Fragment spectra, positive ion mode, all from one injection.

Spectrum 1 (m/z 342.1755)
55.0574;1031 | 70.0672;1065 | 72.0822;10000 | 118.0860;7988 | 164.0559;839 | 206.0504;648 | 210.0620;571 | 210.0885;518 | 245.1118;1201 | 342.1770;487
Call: Tentative composition C13H28NO9+. The call may need more than this one scan. It comes off at 1.4 min.

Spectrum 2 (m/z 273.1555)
70.0674;10000 | 71.0512;3792 | 99.0452;7656 <C5H7O2+ (loss of C6H14N4O2)> | 112.0876;2101 <C5H10N3+ (loss of C6H11NO4)> | 116.0711;2847 <C5H10NO2+ (loss of C6H11N3O2)> | 152.1076;3005 <C9H14NO+ (loss of C2H7N3O3)> | 158.0931;6372 <C6H12N3O2+ (loss of C5H9NO2)> | 175.1189;6133 <C6H15N4O2+ (loss of C5H6O2)> | 195.1131;2263 <C10H15N2O2+ (loss of CH6N2O2)> | 273.1559;7690 <C11H21N4O4+ (precursor)>
Call: Likely formula C11H20N4O4 ([M+H]+, ion C11H21N4O4+). Class: Carboxylic acids and derivatives. It comes off at 1.4 min.
Candidates for C11H20N4O4 [M+H]+, with the chance of each: CC(=O)CCC(=O)NC(CCCNC(=N)N)C(=O)O (in silico), p=0.12; none of these, p=0.88

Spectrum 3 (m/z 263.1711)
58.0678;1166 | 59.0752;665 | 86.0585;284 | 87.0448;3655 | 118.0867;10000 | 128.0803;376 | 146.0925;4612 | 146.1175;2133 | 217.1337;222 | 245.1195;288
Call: By mass alone: 118.0867 C5H12NO2+. Tentative formulas, best first: C10H23N4O4+ (62% of fragment height). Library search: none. It comes off at 1.4 min.

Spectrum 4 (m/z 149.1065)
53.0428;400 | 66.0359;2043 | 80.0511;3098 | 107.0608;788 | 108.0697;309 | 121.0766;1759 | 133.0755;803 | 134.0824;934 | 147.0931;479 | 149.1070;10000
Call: Losses from the precursor: C2H4 to 121.0766, C3H6 to 107.0608. No formula scored well. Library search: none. It comes off at 1.4 min.

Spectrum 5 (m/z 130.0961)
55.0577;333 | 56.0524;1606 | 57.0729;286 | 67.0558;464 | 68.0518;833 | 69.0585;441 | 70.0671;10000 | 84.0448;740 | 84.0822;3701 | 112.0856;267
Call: Tentative composition C5H12N3O+. The call may need more than this one scan. Much of the strong signal is not assigned to this ion. It comes off at 1.4 min.

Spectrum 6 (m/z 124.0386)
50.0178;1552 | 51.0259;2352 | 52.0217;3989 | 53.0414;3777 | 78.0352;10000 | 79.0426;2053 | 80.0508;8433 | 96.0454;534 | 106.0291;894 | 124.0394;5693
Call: Tentative composition C6H6NO2+. The call may need more than this one scan. It comes off at 1.4 min.

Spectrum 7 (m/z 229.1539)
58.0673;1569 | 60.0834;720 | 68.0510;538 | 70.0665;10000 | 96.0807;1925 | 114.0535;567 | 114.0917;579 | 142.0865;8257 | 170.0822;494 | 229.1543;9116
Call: Tentative composition C11H21N2O3+. The call may need more than this one scan. It comes off at 1.4 min.

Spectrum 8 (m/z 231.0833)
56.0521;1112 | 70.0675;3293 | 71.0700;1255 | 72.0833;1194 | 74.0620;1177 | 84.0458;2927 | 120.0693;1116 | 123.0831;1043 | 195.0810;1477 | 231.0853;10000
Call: Tentative composition C8H16NaO6+. The call may need more than this one scan. It comes off at 1.4 min.

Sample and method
Source given for the study: vinegar
Mass spectrometer: Agilent 5977B,  TripleTOF5600
Material: commercial vinegar
Data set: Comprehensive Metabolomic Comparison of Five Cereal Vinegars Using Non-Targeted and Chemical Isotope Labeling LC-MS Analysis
Tags: GC-MS, LC-MS
